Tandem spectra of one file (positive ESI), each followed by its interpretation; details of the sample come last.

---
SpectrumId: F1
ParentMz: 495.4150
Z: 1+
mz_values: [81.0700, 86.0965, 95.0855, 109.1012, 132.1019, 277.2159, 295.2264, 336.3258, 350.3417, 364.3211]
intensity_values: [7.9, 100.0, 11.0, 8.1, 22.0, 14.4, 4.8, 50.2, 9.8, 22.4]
Candidate ion formulas, none certain: C29H55N2O4+ (100% of fragment height). If C29H55N2O4+: assigned ions: 364.3211 C23H42NO2+, 350.3417 C23H44NO+, 336.3258 C22H42NO+, 295.2264 C18H31O3+, 277.2159 C18H29O2+, 132.1019 C6H14NO2+, 109.1012 C8H13+, 95.0855 C7H11+, 86.0965 C5H12N+, 81.0700 C6H9+. Eluted at 402 s.

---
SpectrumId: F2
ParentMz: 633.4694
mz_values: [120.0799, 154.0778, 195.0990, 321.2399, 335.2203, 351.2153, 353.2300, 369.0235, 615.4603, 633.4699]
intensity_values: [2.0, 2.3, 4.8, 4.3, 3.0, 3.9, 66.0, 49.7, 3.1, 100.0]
ion: [null, null, "C9H16NaO3+", "C18H34NaO3+", null, null, "C18H34NaO5+", null, "C36H64NaO6+ (loss of H2O)", "C36H66NaO7+ precursor"]
C36H66NaO7+; most likely C36H66O7 as [M+Na]+. No structure assigned. Likely class: Fatty Acyls. (p = 0.86). Eluted at 409 s.
Candidates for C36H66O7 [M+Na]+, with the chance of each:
- CCCCCCC(O)CC=CCCCCCCCC(=O)OOOC(=O)CCCCCCCC=CCC(O)CCCCCC: 0.16
- CCCCCC=CCC(O)C(O)CCCCCCCC(=O)OOC(=O)CCCCCCCC=CCC(O)CCCCCC (in silico): 0.14
- something else: 0.70

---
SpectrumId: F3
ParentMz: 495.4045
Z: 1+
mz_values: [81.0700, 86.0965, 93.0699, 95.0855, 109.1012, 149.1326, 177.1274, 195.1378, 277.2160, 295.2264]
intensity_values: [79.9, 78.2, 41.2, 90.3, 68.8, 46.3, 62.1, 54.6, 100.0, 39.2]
Low-mass fragments fit 149.1326 C11H17+, 109.1012 C8H13+, 95.0855 C7H11+, 93.0699 C7H9+, 86.0965 C5H12N+, 81.0700 C6H9+. Possible markers: 86.0965 (leucine or isoleucine immonium). Eluted at 408 s.

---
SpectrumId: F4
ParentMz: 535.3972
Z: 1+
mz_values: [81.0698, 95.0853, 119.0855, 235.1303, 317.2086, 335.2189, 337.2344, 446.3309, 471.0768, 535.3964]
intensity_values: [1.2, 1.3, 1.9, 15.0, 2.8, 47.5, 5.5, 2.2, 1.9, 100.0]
ion: [null, null, null, "C12H20NaO3+", "C18H30NaO3+", "C18H32NaO4+", "C18H34NaO4+", null, null, "C30H56NaO6+ precursor"]
C30H56NaO6+; most likely C30H56O6 as [M+Na]+. No structure assigned. (p = 0.70). Eluted at 400 s.

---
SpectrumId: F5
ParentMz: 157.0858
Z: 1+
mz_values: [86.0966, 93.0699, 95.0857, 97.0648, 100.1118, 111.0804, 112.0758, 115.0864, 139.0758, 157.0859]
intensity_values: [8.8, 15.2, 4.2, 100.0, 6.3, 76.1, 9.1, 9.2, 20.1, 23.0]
ion: [null, "C7H9+ (loss of CH2O2 + H2O)", "C7H11+ (loss of CH2O3)", "C6H9O+ (loss of C2H4O2)", null, "C7H11O+ (loss of CH2O2)", null, null, "C8H11O2+ (loss of H2O)", "C8H13O3+ precursor"]
C8H13O3+; most likely C8H12O3 as [M+H]+. No structure assigned. (p = 0.89). Eluted at 416 s.
Candidates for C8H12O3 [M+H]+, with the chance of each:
- 4-(3-oxobutyl)oxolan-2-one, CC(=O)CCC1COC(=O)C1: 0.11
- 5-(3-oxobutyl)oxolan-2-one, CC(=O)CCC1CCC(=O)O1: 0.07
- 5,5-dimethyl-3,3a,6,6a-tetrahydrofuro[3,2-b]furan-2-one, CC1(C)CC2OC(=O)CC2O1: 0.06
- something else: 0.76

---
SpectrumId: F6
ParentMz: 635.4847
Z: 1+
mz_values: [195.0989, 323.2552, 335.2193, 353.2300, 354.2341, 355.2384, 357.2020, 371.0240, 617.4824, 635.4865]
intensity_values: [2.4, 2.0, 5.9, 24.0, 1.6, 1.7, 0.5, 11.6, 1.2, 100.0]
ion: ["C9H16NaO3+", "C18H36NaO3+", "C18H32NaO4+", "C18H34NaO5+", null, null, null, null, null, "C36H68NaO7+ precursor"]
Tentative composition C36H68NaO7+. Eluted at 408 s.

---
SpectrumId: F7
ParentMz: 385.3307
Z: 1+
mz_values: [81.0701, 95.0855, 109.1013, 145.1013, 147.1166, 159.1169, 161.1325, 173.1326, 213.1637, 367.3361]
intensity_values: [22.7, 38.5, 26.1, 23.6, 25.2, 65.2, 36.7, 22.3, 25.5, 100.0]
ion: ["C6H9+", "C7H11+", "C8H13+", "C11H13+", "C11H15+", "C12H15+", "C12H17+", "C13H17+", null, null]
C23H45O4+; most likely C23H44O4 as [M+H]+. No structure assigned. This scan alone may not settle the call. (p = 0.78). Eluted at 418 s.

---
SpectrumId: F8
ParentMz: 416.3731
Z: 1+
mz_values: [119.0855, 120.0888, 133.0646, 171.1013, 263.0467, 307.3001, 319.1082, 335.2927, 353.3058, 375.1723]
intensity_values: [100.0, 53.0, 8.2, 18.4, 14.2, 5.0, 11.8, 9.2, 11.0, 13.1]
ion: ["C9H11+", null, "C9H9O+", "C9H15O3+", null, "C21H39O+", null, null, "C22H41O3+ (loss of C2H9NO)", null]
Tentative composition C24H50NO4+. This scan alone may not settle the call. (p = 0.83). Eluted at 398 s.
Candidates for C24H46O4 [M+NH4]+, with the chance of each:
- Dilauroyl peroxide, CCCCCCCCCCCC(=O)OOC(=O)CCCCCCCCCCC: 0.18
- 9-oxo-9-pentadecan-7-yloxynonanoic acid, CCCCCCCCC(CCCCCC)OC(=O)CCCCCCCC(=O)O: 0.07
- 9-oxo-9-pentadecan-8-yloxynonanoic acid, CCCCCCCC(CCCCCCC)OC(=O)CCCCCCCC(=O)O: 0.07
- something else: 0.68

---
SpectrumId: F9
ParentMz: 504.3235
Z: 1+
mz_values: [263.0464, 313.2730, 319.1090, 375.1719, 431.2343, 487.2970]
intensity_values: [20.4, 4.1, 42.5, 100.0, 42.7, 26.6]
ion: ["C13H12O4P+", null, "C17H20O4P+", "C21H28O4P+", "C25H36O4P+ (loss of C4H11N)", "C29H44O4P+ (loss of NH3)"]
Tentatively CC(C)(C)c1cc2c(c(C(C)(C)C)c1)OP(=O)(O)Oc1c(cc(C(C)(C)C)cc1C(C)(C)C)C2 (C29H43O4P, [M+NH4]+). (p = 0.63). Eluted at 411 s.
Candidates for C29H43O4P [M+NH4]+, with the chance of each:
- CC(C)(C)c1cc2c(c(C(C)(C)C)c1)OP(=O)(O)Oc1c(cc(C(C)(C)C)cc1C(C)(C)C)C2: 0.63
- something else: 0.37

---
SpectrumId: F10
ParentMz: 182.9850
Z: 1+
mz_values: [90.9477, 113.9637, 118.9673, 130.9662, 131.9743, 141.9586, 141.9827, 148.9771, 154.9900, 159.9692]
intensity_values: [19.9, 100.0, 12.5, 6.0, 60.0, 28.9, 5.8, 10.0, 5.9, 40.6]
Likely inorganic or metal-containing ion. (p = 0.80). Eluted at 402 s.

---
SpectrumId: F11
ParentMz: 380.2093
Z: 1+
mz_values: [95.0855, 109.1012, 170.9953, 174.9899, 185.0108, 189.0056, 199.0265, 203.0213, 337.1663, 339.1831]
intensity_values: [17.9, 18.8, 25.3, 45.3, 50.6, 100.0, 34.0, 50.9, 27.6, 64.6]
Likely metal adduct ion. This scan alone may not settle the call. (p = 0.85). Eluted at 407 s.

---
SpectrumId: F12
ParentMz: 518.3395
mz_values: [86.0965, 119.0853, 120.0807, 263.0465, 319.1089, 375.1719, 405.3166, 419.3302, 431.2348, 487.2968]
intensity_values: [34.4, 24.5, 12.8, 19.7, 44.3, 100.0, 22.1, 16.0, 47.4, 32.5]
Neutral losses: CH5N to 487.2968. Low-mass fragments fit 120.0807 C8H10N+, 119.0853 C9H11+, 86.0965 C5H12N+. Possible markers: 86.0965 (leucine or isoleucine immonium). Eluted at 404 s.

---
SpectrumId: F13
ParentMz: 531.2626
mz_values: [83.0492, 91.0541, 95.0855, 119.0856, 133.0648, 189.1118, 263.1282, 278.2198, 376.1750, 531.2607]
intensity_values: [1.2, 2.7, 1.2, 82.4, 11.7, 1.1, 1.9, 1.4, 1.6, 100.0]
Low-mass fragments fit 119.0856 C9H11+. Candidate ion formulas, none certain: C27H39N4O5S+ (100% of fragment height). Eluted at 392 s.

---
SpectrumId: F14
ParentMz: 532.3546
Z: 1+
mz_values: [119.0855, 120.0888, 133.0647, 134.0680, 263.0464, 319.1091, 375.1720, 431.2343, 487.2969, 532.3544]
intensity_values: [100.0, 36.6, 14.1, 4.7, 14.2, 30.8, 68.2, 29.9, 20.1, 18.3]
Tentative composition C31H48NO6+. The selected precursor is its M+2 isotope peak. Eluted at 397 s.

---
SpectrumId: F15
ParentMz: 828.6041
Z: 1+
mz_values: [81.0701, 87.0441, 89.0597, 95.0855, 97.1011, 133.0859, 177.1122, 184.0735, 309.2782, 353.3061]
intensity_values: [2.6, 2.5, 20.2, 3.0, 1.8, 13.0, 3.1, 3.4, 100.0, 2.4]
ion: [null, null, "C4H9O2+", null, null, "C6H13O3+", null, null, "C20H37O2+", null]
[M+NH4]+ of C42H82O14; a weak lead is CCCCCCCCC=CCCCCCCCC(=O)OCCOCCOCCOCCOCCOCCOCCOCCOCCOCCOCCOCCO or something close to it. (p = 0.68). Eluted at 398 s.
Candidates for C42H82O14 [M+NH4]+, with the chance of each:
- CCCCCCCCC=CCCCCCCCC(=O)OCCOCCOCCOCCOCCOCCOCCOCCOCCOCCOCCOCCO: 0.68
- something else: 0.32

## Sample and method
Source: Homo sapiens
Instrument: Q Exactive
Sample metadata: method: C18 reverse phase, ESI positive, Q Exactive; extract: methanol-water (1:1); material: tooth powder; clinical group: no disease reported
Data set: phase2 1000 teeth
Tags: Teeth, Stains
